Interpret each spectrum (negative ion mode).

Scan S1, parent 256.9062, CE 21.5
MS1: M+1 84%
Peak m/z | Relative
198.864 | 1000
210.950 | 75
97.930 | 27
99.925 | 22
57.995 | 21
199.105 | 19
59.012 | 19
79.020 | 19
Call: Reads as inorganic or metal-containing ion. A better scan would help confirm this. Eluted at 2.5 min.

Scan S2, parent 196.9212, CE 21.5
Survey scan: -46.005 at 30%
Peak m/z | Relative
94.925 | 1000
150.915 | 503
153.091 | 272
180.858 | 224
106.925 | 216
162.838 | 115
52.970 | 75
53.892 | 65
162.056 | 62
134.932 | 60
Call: Reads as inorganic or metal-containing ion. Eluted at 2.5 min.

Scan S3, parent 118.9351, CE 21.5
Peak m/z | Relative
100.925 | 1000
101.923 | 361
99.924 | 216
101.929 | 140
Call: Reads as inorganic or metal-containing ion. A better scan would help confirm this. The spectrum may be mixed. Eluted at 2.5 min.

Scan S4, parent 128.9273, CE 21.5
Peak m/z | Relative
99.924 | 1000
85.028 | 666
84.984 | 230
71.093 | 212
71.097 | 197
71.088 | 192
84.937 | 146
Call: Reads as inorganic or metal-containing ion. A better scan would help confirm this. The spectrum may be mixed. Eluted at 2.5 min.

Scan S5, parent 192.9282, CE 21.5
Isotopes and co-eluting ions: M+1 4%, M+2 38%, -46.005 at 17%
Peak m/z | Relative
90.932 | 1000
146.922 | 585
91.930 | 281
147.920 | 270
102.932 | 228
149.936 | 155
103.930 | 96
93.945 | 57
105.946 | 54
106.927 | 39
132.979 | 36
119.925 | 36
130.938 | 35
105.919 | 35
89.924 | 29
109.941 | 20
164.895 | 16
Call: Reads as inorganic or metal-containing ion. Eluted at 2.5 min.

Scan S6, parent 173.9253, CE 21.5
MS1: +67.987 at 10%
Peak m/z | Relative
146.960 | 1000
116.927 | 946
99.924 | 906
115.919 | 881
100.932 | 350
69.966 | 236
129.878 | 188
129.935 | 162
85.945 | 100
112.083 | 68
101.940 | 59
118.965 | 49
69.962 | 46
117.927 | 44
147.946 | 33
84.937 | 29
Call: Reads as inorganic or metal-containing ion. Eluted at 2.5 min.

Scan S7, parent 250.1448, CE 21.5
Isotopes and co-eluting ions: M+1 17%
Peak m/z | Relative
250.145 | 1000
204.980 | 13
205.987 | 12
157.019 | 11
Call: Reads as inorganic or metal-containing ion. A better scan would help confirm this. Eluted at 2.5 min.

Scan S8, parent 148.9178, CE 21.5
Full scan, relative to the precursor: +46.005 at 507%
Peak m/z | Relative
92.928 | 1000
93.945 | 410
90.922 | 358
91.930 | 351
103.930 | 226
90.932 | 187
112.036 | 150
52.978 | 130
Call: Reads as inorganic or metal-containing ion. Eluted at 2.5 min.

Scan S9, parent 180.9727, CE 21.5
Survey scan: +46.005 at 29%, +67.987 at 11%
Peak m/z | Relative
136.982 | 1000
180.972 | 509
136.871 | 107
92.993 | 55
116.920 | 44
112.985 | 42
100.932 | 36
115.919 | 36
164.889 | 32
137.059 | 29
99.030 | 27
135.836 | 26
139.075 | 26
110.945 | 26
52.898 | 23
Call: Reads as inorganic or metal-containing ion. Eluted at 2.5 min.

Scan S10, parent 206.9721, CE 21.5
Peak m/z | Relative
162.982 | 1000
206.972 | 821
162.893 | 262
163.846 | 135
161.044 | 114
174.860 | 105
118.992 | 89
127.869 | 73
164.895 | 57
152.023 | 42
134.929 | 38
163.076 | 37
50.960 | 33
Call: Reads as inorganic or metal-containing ion. Eluted at 2.5 min.

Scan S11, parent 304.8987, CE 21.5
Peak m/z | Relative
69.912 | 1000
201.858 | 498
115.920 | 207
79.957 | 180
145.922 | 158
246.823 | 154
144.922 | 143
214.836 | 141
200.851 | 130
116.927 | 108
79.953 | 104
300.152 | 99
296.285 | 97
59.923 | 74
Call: Reads as inorganic or metal-containing ion. The spectrum may be mixed. Eluted at 2.5 min.

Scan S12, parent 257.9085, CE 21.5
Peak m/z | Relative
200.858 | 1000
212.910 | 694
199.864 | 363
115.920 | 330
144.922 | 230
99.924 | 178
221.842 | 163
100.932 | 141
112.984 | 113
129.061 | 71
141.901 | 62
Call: Reads as inorganic or metal-containing ion. Eluted at 2.5 min.

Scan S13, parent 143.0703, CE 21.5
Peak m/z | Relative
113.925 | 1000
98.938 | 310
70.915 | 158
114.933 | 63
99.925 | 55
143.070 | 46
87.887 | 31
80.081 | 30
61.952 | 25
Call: Reads as inorganic or metal-containing ion. The spectrum may be mixed. Eluted at 2.5 min.

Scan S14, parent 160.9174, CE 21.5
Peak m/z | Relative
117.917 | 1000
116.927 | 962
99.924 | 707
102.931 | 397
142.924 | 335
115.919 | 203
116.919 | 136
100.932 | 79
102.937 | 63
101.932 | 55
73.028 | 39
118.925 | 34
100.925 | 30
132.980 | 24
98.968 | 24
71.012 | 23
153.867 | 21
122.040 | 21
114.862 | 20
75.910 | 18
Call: Reads as inorganic or metal-containing ion. The spectrum may be mixed. Eluted at 2.5 min.

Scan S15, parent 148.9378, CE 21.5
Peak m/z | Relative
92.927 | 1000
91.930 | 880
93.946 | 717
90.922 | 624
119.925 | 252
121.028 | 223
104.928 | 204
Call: Reads as inorganic or metal-containing ion. The spectrum may be mixed. Eluted at 2.5 min.

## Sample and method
Organism or sample type: Solanum lycopersicum
MS platform: Thermo Q Exactive Plus Orbitrap
Method: C30 reversed phase, negative mode
Strain: Moneymaker
Material: roots
Treatment: control (no waterlogging)
Extract: isopropanol/chloroform/methanol lipid extraction
This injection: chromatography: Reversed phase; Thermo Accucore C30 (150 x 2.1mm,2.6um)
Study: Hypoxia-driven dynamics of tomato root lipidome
